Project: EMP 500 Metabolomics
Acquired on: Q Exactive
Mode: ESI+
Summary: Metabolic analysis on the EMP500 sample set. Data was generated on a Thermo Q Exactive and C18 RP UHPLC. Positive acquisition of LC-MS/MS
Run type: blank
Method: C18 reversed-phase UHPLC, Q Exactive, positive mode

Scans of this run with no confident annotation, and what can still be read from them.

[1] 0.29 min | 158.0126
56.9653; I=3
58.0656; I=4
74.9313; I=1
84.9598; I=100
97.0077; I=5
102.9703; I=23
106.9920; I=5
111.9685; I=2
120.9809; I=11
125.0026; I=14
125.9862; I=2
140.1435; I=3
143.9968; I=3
Reads as calcium adduct ion (CaC4H8NO3+).

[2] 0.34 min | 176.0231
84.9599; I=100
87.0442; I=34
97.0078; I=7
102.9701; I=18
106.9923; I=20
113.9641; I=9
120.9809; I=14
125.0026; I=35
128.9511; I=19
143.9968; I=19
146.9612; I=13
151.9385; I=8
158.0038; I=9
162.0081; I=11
Reads as inorganic or metal-containing ion.

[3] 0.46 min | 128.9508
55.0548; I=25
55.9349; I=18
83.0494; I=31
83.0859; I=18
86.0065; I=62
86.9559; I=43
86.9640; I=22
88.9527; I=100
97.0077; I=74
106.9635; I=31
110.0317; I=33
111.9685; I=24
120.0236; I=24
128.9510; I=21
Reads as iron adduct ion (FeC2H3NO2+). This scan alone may not settle the call.

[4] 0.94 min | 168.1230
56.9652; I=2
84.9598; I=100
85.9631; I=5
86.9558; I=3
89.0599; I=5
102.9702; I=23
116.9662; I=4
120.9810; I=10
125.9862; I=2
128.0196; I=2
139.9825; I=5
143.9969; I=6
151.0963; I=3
Ion C6H18NO4+, likely [M+NH4]+ of C6H14O4; structure open. Some main peaks are unassigned, so the spectrum may be mixed.

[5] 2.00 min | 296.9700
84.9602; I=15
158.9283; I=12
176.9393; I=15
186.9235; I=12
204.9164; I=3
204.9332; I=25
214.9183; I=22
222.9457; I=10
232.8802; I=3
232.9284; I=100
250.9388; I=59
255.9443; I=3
Reads as inorganic or metal-containing ion.

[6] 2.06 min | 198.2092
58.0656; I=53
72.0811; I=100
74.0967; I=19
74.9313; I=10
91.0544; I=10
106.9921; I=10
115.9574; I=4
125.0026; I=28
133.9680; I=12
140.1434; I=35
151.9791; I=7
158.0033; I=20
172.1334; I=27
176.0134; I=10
Fragments with one fitting formula: 140.1434 C9H18N+. Formula: undetermined. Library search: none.

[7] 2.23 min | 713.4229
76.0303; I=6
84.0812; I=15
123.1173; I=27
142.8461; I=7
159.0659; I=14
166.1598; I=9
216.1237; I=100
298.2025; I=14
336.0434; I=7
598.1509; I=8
Ion formula probably C36H61N2O12+.
Annotated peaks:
84.0812 C5H10N+
123.1173 C9H15+
159.0659 C7H11O4+
166.1598 C11H20N+
216.1237 C10H18NO4+
298.2025 C16H28NO4+

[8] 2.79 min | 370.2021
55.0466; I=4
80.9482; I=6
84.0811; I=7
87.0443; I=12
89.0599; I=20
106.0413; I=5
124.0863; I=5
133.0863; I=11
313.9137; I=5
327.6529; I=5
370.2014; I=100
Ion formula probably C22H28NO4+. This scan alone may not settle the call.
Annotated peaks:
84.0811 C5H10N+
87.0443 C4H7O2+
106.0413 C7H6O+•
370.2014 C22H28NO4+ precursor

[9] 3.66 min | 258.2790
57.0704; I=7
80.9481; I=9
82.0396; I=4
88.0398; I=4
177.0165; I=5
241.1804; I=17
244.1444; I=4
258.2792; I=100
Composition C16H36NO+; not identified further. This scan alone may not settle the call.

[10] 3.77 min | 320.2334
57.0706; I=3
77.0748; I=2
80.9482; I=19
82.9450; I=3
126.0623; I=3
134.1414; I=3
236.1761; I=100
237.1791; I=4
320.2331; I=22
Formula candidates: C18H30N3O2+, score 0.29. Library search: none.

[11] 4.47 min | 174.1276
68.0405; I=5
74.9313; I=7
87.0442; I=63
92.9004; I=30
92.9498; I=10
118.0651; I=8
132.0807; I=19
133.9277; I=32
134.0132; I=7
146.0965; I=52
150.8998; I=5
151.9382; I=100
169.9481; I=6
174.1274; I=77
Ion formula probably C12H16N+. This ion alone may not settle the call. Some main peaks are unassigned, so the spectrum may be mixed.

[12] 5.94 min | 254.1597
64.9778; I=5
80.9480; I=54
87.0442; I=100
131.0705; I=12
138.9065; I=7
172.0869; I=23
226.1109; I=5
Ion C10H24NO6+, likely [M+NH4]+ of C10H20O6; structure open. This scan alone may not settle the call.
Annotated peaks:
87.0442 C4H7O2+ loss of C6H17NO4
131.0705 C6H11O3+ loss of C4H13NO3
Chance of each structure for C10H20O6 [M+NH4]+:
O=CCOCCOCCOCCOCCO: 7%
2-[2-[2-(2-hydroxyethoxy)ethoxy]ethoxy]ethyl acetate, CC(=O)OCCOCCOCCOCCO (in silico): 3%
none of these: 90%

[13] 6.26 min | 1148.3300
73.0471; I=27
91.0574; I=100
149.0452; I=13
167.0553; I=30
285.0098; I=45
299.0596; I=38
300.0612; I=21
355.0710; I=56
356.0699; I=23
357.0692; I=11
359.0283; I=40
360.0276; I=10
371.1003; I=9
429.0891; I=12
Reads as siloxane background ion.

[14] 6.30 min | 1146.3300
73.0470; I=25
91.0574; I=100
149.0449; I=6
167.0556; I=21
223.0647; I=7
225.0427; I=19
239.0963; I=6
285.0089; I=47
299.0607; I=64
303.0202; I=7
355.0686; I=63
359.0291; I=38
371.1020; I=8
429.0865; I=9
Reads as siloxane background ion.

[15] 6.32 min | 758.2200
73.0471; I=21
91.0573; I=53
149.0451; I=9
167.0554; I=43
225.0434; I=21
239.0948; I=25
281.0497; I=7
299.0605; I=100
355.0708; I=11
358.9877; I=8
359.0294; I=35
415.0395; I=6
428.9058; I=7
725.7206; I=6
Reads as siloxane background ion.

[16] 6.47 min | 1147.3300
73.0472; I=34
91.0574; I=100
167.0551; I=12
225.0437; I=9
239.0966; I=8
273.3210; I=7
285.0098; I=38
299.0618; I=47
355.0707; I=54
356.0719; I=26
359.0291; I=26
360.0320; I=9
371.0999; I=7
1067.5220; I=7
Reads as siloxane background ion.

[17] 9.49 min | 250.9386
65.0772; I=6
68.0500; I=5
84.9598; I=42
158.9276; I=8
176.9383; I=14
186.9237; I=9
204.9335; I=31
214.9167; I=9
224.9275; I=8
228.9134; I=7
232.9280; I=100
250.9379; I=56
Reads as inorganic or metal-containing ion.
